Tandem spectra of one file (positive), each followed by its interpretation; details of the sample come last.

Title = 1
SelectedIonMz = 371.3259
95.0869; 96 "C7H11+"
98.9716; 113
109.0985; 102
122.0219; 102
124.1080; 102
145.0427; 91
162.1104; 109
165.0751; 91
211.1978; 84
242.8554; 88
246.9117; 102
268.2614; 1000 "C17H34NO+"
269.2691; 188
296.9805; 90
-> Ion formula probably C21H43N2O3+. (p = 0.89). Elutes at 6.0 min.

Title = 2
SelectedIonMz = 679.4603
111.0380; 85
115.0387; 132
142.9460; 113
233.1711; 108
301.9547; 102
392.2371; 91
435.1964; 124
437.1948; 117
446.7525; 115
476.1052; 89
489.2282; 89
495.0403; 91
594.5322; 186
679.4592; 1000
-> Fragments with one fitting formula: 115.0387 C5H7O3+. No formula scored well. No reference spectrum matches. Elutes at 5.9 min.

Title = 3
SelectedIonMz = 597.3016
95.0825; 76
97.0979; 75
98.9856; 76 "H4O4P+"
119.0841; 127
122.1253; 79
147.1161; 68 "C11H15+"
149.0903; 70
243.0446; 80
264.2515; 67
273.0679; 74
337.2743; 1000 "C21H37O3+"
338.2783; 215
437.2041; 141
474.2552; 73
-> Tentatively the lipid LPI 18:2 (C27H49O12P, [M+H]+). (p = 0.65). Elutes at 6.2 min.

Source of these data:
Source given for the study: Homo sapiens
Mass spectrometer: maXis
Preparation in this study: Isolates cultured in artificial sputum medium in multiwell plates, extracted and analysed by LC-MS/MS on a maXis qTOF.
Medium: artificial sputum medium
Material: culture
Study: CF Strains ASM Media
MassIVE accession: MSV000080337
